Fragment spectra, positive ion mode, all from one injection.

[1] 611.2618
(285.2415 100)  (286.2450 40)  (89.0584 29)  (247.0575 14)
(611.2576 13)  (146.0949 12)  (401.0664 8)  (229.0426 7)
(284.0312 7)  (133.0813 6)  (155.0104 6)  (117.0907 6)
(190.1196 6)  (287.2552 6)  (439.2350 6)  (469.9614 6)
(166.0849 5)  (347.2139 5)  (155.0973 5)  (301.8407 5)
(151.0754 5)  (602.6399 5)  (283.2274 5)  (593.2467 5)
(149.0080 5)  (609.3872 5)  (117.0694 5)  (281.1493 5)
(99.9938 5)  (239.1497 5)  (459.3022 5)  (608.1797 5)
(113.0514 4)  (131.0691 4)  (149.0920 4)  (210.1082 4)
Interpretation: By mass alone: 146.0949 C10H12N+, 117.0907 C6H13O2+, 89.0584 C4H9O2+. It comes off at 273 s.

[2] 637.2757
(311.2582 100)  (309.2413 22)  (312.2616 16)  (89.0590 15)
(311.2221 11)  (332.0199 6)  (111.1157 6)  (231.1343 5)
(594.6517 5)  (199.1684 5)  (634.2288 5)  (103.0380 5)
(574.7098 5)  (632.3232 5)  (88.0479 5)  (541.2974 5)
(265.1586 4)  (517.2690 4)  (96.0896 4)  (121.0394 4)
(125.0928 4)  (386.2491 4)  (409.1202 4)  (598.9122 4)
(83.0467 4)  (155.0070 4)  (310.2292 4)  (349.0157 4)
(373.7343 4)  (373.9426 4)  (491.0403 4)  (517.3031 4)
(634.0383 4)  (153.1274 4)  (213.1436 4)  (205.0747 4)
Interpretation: By mass alone: 111.1157 C8H15+, 89.0590 C4H9O2+. It comes off at 276 s.

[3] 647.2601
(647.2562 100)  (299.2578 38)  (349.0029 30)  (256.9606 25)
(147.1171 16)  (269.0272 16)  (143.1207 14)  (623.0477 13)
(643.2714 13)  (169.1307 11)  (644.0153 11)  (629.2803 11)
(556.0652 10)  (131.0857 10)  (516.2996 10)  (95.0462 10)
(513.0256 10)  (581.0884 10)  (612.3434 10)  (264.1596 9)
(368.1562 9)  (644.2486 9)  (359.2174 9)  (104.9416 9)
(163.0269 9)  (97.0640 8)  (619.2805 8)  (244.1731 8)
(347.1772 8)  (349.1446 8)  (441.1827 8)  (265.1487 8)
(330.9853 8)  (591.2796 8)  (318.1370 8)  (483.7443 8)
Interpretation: By mass alone: 97.0640 C6H9O+. It comes off at 280 s.

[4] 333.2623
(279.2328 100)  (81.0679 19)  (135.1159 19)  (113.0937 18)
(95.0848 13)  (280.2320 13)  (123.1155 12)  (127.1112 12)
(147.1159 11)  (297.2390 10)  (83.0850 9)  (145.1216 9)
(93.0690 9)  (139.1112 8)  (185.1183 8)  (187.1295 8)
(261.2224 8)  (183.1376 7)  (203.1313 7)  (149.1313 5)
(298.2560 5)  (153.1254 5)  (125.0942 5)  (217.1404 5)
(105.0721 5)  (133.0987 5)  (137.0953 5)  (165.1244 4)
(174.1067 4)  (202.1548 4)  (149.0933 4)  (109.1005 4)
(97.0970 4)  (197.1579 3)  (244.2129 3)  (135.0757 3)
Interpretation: Ion formula probably C18H37O5+. This scan alone may not settle the call. It comes off at 284 s.

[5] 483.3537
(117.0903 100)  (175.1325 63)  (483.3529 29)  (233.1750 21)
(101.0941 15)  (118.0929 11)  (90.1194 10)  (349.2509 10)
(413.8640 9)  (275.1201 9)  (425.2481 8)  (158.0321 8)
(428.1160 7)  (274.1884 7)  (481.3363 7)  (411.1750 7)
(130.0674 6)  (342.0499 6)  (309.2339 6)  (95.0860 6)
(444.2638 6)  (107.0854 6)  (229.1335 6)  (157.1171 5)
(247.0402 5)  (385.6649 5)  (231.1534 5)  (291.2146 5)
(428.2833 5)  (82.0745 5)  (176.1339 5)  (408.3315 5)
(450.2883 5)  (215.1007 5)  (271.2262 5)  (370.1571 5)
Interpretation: Ion formula C24H51O9+; adduct and structure open. This scan alone may not settle the call. It comes off at 262 s.

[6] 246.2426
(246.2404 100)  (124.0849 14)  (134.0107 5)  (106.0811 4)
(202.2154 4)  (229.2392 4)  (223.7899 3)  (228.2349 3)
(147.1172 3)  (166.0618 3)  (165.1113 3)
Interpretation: Ion formula probably C14H32NO2+. It comes off at 258 s.

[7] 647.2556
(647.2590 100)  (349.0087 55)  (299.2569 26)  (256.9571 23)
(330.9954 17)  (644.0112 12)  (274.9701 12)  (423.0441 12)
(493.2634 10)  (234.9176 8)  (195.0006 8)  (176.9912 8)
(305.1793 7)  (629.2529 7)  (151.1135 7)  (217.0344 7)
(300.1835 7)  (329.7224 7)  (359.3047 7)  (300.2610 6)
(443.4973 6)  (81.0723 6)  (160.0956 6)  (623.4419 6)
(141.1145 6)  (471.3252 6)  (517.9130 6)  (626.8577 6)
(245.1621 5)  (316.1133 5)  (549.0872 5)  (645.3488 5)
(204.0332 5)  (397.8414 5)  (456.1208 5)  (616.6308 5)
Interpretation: By mass alone: 160.0956 C7H14NO3+. It comes off at 282 s.

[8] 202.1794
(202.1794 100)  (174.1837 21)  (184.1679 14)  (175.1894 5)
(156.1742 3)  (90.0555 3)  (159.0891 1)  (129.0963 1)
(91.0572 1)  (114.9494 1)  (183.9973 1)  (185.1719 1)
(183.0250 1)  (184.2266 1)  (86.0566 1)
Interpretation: Ion C11H24NO2+, likely [M+H]+ of C11H23NO2; structure open. This scan alone may not settle the call. Confidence 0.84. It comes off at 259 s.
Peak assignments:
- 156.1742 C10H22N+ (loss of CH2O2)
- 174.1837 C10H24NO+ (loss of CO)
- 184.1679 C11H22NO+ (loss of H2O)
- 202.1794 C11H24NO2+ (precursor)

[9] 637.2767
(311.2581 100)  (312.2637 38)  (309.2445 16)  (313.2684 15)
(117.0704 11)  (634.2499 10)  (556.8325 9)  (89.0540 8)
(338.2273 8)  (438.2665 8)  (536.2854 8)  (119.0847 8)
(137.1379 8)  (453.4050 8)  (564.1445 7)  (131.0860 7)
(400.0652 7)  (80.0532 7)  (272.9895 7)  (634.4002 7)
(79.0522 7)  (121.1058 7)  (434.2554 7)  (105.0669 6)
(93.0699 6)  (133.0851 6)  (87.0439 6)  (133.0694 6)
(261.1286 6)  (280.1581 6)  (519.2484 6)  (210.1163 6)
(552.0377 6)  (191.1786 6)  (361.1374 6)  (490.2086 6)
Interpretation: By mass alone: 133.0851 C6H13O3+, 119.0847 C9H11+, 87.0439 C4H7O2+. It comes off at 278 s.

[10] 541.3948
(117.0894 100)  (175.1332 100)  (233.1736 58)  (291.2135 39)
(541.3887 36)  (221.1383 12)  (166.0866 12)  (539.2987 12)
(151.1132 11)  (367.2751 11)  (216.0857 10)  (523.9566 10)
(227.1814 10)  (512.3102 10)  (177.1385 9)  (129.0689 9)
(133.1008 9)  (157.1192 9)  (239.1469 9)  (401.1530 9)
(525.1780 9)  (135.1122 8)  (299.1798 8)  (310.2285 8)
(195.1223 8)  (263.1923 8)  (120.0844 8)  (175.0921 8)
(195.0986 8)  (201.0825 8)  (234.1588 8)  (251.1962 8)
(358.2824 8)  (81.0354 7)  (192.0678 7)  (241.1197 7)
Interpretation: [M+H]+ of C27H56O10, probably PPG (9), CC(O)COC(C)COC(C)COC(C)COC(C)COC(C)COC(C)COC(C)COC(C)CO. Class: Organooxygen compounds. Confidence 0.83. It comes off at 279 s.
Ranked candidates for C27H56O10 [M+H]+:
- PPG (9), CC(O)COC(C)COC(C)COC(C)COC(C)COC(C)COC(C)COC(C)COC(C)CO 83%
- none of these 17%
Peak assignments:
- 117.0894 C6H13O2+
- 129.0689 C10H9+
- 133.1008 C10H13+
- 233.1736 C12H25O4+
- 239.1469 C10H23O6+
- 241.1197 C16H17O2+
- 291.2135 C15H31O5+
- 541.3887 C27H57O10+ (precursor)

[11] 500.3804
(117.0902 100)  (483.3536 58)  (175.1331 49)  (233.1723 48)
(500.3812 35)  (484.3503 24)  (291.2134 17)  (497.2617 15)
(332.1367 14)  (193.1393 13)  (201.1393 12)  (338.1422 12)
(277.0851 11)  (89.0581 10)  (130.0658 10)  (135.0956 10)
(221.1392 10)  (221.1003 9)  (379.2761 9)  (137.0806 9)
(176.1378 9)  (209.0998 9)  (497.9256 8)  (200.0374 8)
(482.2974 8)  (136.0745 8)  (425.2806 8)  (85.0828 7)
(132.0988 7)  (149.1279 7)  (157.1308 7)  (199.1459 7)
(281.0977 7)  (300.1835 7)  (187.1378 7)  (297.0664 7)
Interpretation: Ion formula C24H54NO9+; adduct and structure open. This scan alone may not settle the call. It comes off at 261 s.

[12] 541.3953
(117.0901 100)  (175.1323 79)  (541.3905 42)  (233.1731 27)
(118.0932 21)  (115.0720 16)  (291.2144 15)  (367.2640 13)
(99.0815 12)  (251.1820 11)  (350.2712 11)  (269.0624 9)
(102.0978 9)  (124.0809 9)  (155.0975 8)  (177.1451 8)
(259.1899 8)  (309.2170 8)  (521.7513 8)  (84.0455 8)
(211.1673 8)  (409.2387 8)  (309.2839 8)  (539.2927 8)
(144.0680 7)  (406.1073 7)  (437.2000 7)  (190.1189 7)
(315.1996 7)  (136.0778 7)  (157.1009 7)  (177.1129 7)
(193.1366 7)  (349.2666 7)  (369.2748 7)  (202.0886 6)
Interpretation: [M+H]+ of C27H56O10, probably PPG (9), CC(O)COC(C)COC(C)COC(C)COC(C)COC(C)COC(C)COC(C)COC(C)CO. Class: Organooxygen compounds. Confidence 0.83. It comes off at 280 s.
Ranked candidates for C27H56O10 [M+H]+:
- PPG (9), CC(O)COC(C)COC(C)COC(C)COC(C)COC(C)COC(C)COC(C)COC(C)CO 83%
- none of these 17%
Peak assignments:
- 117.0901 C6H13O2+
- 157.1009 C12H13+
- 175.1323 C9H19O3+
- 211.1673 C13H23O2+
- 233.1731 C12H25O4+
- 291.2144 C15H31O5+
- 541.3905 C27H57O10+ (precursor)

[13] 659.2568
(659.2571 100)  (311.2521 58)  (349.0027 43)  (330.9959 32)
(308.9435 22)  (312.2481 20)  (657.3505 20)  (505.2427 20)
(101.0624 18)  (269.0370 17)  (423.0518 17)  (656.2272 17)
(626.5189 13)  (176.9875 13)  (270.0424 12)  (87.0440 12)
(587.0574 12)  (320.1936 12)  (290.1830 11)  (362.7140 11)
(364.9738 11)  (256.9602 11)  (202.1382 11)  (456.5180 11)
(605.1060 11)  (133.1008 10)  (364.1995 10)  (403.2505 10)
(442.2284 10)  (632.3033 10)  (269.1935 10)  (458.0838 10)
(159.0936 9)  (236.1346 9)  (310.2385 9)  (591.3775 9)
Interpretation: By mass alone: 133.1008 C10H13+, 87.0440 C4H7O2+. It comes off at 281 s.

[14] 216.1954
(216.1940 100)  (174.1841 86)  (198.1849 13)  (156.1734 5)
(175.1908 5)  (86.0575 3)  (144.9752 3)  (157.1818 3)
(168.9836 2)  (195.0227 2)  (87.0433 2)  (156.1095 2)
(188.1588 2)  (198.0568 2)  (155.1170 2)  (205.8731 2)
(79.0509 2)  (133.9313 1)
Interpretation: Ion C12H26NO2+, likely [M+H]+ of C12H25NO2; structure open. This scan alone may not settle the call. Confidence 0.91. It comes off at 267 s.
Ranked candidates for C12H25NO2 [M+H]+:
- CC(=O)NCCCCCCCCCCO (in silico) 9%
- CCCCCCCCN(CCO)C(C)=O (in silico) 5%
- none of these 86%
Peak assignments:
- 156.1734 C10H22N+ (loss of C2H4O2)
- 174.1841 C10H24NO+ (loss of C2H2O)
- 216.1940 C12H26NO2+ (precursor)

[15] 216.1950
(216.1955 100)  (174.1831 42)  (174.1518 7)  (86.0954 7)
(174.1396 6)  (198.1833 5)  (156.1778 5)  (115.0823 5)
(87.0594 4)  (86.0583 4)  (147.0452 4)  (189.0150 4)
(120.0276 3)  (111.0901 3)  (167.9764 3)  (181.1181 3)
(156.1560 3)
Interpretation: Ion formula probably C12H26NO2+. Confidence 0.72. It comes off at 266 s.
Peak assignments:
- 86.0954 C5H12N+
- 174.1831 C10H24NO+ (loss of C2H2O)
- 198.1833 C12H24NO+ (loss of H2O)
- 216.1955 C12H26NO2+ (precursor)

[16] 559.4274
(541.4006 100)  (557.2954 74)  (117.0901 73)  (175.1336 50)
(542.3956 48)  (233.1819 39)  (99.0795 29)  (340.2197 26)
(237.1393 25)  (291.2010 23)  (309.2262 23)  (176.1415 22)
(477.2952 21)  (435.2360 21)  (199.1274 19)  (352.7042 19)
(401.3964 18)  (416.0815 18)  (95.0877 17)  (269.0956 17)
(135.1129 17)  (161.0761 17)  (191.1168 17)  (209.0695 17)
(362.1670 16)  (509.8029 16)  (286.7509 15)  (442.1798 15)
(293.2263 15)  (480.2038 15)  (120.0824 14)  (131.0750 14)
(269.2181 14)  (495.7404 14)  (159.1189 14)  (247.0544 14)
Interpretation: By mass alone: 117.0901 C6H13O2+, 99.0795 C6H11O+. It comes off at 281 s.

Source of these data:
Sample origin: Homo sapiens
Acquired on: maXis
Study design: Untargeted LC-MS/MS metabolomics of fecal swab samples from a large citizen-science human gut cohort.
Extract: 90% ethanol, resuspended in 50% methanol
Material: feces
Dataset: AmericanGut3K dataset
Repository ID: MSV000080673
